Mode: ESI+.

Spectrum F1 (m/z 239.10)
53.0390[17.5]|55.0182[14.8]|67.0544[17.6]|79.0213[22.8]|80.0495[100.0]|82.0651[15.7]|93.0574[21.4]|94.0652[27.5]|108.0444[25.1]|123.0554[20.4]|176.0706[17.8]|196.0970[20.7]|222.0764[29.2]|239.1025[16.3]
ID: Fragments with one fitting formula: 94.0652 C6H8N+, 82.0651 C5H8N+, 80.0495 C5H6N+, 67.0544 C5H7+, 55.0182 C3H3O+, 53.0390 C4H5+. tR 8.0 min.

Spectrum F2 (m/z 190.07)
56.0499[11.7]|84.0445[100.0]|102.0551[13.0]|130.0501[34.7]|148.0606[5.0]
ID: Fragments with one fitting formula: 148.0606 C5H10NO4+, 130.0501 C5H8NO3+, 102.0551 C4H8NO2+, 84.0445 C4H6NO+, 56.0499 C3H6N+. Possible markers: 84.0445 (glutamate or glutamine fragment). tR 8.0 min.

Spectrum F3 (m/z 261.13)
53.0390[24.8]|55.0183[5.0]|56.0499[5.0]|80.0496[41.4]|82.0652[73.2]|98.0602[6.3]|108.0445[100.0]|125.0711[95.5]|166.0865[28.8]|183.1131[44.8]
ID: Fragments with one fitting formula: 56.0499 C3H6N+, 53.0390 C4H5+. tR 8.0 min.

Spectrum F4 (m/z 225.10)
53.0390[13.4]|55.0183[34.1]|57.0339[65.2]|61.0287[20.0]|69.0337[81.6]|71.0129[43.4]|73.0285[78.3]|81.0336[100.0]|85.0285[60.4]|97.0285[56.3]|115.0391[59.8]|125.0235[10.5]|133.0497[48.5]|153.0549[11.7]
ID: Fragments with one fitting formula: 153.0549 C8H9O3+, 81.0336 C5H5O+, 73.0285 C3H5O2+, 69.0337 C4H5O+, 61.0287 C2H5O2+, 57.0339 C3H5O+, 55.0183 C3H3O+, 53.0390 C4H5+. tR 8.0 min.

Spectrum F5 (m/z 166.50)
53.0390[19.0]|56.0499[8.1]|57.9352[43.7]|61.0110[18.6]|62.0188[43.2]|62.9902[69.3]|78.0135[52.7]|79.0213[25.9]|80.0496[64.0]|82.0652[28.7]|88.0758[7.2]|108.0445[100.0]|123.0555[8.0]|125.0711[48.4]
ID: Unknown. tR 8.1 min.

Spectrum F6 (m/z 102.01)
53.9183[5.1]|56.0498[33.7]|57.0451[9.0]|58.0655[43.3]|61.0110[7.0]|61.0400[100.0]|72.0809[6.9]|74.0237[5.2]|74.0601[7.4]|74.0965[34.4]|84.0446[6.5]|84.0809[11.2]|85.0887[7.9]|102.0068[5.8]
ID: Unassigned. tR 8.1 min.

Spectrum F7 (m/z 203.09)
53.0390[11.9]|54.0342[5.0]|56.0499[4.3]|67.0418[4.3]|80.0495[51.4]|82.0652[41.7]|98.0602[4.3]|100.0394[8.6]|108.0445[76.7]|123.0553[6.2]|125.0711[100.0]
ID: Fragments with one fitting formula: 125.0711 C6H9N2O+, 123.0553 C6H7N2O+, 108.0445 C6H6NO+, 82.0652 C5H8N+, 80.0495 C5H6N+, 53.0390 C4H5+. tR 8.1 min.

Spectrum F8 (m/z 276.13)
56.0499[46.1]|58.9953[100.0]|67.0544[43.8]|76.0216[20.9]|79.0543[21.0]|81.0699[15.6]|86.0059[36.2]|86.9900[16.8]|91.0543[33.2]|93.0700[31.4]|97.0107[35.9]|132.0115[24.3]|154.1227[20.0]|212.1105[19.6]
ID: Fragments with one fitting formula: 154.1227 C9H16NO+, 93.0700 C7H9+, 91.0543 C7H7+, 81.0699 C6H9+, 79.0543 C6H7+, 67.0544 C5H7+, 56.0499 C3H6N+. Possible markers: 91.0543 (benzyl or tropylium). tR 8.1 min.

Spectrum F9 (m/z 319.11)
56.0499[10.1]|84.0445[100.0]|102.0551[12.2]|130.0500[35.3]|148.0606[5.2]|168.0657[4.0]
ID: Fragments with one fitting formula: 148.0606 C5H10NO4+, 130.0500 C5H8NO3+, 102.0551 C4H8NO2+, 84.0445 C4H6NO+, 56.0499 C3H6N+. Possible markers: 84.0445 (glutamate or glutamine fragment). tR 8.1 min.

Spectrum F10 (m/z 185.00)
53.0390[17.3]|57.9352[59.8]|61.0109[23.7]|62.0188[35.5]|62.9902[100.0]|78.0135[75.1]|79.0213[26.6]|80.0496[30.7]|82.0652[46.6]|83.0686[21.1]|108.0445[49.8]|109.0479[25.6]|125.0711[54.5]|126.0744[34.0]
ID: Fragments with one fitting formula: 53.0390 C4H5+. tR 8.1 min.

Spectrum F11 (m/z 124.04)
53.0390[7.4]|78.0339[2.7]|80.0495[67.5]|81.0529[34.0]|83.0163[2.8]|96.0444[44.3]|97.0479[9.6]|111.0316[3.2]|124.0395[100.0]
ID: Fragments with one fitting formula: 96.0444 C5H6NO+, 80.0495 C5H6N+, 53.0390 C4H5+. tR 8.1 min.

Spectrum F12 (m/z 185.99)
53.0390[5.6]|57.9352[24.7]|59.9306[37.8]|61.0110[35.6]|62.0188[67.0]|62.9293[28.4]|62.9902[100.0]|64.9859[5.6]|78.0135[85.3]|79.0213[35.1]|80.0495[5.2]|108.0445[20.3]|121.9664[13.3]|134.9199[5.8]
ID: Not annotated. tR 8.1 min.

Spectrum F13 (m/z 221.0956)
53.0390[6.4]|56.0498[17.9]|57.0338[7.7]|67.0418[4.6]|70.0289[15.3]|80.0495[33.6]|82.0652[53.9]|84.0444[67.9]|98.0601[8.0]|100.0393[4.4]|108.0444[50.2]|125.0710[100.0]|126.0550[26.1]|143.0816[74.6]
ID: Fragments with one fitting formula: 143.0816 C6H11N2O2+, 98.0601 C5H8NO+, 84.0444 C4H6NO+, 82.0652 C5H8N+, 70.0289 C3H4NO+, 57.0338 C3H5O+, 56.0498 C3H6N+, 53.0390 C4H5+. Possible markers: 84.0444 (glutamate or glutamine fragment). tR 8.1 min.

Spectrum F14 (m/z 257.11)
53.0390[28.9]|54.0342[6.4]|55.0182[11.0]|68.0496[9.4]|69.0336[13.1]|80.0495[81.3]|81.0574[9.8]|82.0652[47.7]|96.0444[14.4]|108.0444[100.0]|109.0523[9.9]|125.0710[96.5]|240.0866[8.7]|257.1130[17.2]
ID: Fragments with one fitting formula: 82.0652 C5H8N+, 80.0495 C5H6N+, 69.0336 C4H5O+, 68.0496 C4H6N+, 55.0182 C3H3O+, 54.0342 C3H4N+, 53.0390 C4H5+. tR 8.1 min.

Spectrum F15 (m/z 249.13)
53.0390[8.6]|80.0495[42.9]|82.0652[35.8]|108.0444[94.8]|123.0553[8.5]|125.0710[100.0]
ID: The ion at 125.0710 would be the monomer if this is a proton-bound dimer. Fragments with one fitting formula: 53.0390 C4H5+. tR 8.1 min.

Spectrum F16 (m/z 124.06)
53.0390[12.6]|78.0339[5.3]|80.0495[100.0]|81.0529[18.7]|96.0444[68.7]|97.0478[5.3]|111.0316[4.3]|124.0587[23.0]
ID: Not annotated. tR 8.2 min.

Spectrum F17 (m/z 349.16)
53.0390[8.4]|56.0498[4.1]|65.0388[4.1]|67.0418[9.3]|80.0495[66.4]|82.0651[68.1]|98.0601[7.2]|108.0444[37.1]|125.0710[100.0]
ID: Fragments with one fitting formula: 125.0710 C6H9N2O+, 108.0444 C6H6NO+, 98.0601 C5H8NO+, 82.0651 C5H8N+, 80.0495 C5H6N+, 53.0390 C4H5+. tR 8.2 min.

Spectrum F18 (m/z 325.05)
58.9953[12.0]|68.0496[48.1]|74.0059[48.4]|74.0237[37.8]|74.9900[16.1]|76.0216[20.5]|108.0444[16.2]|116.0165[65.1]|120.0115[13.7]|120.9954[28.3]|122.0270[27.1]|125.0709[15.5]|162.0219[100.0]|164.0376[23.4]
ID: Fragments with one fitting formula: 125.0709 C6H9N2O+, 108.0444 C6H6NO+, 74.0237 C2H4NO2+, 68.0496 C4H6N+. tR 8.2 min.

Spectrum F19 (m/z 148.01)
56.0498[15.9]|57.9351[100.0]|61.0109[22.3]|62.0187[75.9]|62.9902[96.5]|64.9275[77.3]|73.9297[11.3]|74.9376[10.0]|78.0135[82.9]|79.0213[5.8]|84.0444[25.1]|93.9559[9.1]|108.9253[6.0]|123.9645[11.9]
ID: No confident match or formula. tR 8.2 min.

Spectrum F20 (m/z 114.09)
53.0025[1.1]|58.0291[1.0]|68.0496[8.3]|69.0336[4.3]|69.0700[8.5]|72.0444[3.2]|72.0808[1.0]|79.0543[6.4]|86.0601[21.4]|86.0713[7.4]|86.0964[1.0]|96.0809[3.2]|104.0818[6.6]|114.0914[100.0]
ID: Fragments with one fitting formula: 96.0809 C6H10N+, 86.0713 C3H8N3+, 86.0601 C4H8NO+, 72.0444 C3H6NO+, 69.0700 C5H9+, 69.0336 C4H5O+, 68.0496 C4H6N+. tR 8.2 min.

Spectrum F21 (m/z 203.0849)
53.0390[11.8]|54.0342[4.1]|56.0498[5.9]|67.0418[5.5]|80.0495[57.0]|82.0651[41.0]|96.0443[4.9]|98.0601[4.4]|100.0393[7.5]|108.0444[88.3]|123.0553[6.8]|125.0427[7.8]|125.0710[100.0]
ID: Fragments with one fitting formula: 125.0710 C6H9N2O+, 100.0393 C4H6NO2+, 82.0651 C5H8N+, 80.0495 C5H6N+, 56.0498 C3H6N+, 53.0390 C4H5+. tR 8.3 min.

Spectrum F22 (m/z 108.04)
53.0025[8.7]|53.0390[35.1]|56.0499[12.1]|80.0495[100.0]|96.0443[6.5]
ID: No annotation. tR 8.3 min.

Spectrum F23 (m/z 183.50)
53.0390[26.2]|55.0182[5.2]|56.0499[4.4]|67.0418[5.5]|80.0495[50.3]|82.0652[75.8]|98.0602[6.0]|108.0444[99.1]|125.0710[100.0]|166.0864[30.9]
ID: Unassigned. tR 8.3 min.

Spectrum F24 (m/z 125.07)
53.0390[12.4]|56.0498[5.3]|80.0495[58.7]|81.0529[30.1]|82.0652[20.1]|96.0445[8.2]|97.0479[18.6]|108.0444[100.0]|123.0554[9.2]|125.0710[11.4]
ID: Fragments with one fitting formula: 123.0554 C6H7N2O+, 108.0444 C6H6NO+, 96.0445 C5H6NO+, 82.0652 C5H8N+, 80.0495 C5H6N+, 56.0498 C3H6N+, 53.0390 C4H5+. tR 8.3 min.

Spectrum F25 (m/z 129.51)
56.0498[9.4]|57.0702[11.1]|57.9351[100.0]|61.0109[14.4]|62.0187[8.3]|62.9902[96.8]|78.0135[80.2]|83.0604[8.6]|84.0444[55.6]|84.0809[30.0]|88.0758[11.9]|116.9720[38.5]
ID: Unassigned. tR 8.3 min.

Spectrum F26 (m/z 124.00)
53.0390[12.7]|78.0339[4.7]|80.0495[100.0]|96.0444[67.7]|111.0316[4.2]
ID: No annotation. tR 8.3 min.

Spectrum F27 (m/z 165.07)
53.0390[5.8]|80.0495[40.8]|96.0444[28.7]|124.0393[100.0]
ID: Unassigned. tR 8.3 min.

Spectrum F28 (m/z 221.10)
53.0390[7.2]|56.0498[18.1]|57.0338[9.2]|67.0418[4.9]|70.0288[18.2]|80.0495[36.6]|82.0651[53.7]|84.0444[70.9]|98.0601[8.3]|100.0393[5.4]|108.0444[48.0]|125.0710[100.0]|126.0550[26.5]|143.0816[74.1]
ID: Fragments with one fitting formula: 143.0816 C6H11N2O2+, 126.0550 C6H8NO2+, 125.0710 C6H9N2O+, 108.0444 C6H6NO+, 100.0393 C4H6NO2+, 98.0601 C5H8NO+, 84.0444 C4H6NO+, 82.0651 C5H8N+, 80.0495 C5H6N+, 70.0288 C3H4NO+, 57.0338 C3H5O+, 56.0498 C3H6N+, 53.0390 C4H5+. Possible markers: 84.0444 (glutamate or glutamine fragment). tR 8.3 min.

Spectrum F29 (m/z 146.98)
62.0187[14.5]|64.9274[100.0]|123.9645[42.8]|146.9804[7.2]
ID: Likely inorganic or metal-containing ion. Confidence 0.80. tR 8.3 min.

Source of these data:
Acquired on: Q Exactive
Sample metadata: run type: standard; material: metabolite standard mixture 3 (sugars, organic acids, phosphates, nucleotides); method: MS/MS fragmentation, positive mode
Project: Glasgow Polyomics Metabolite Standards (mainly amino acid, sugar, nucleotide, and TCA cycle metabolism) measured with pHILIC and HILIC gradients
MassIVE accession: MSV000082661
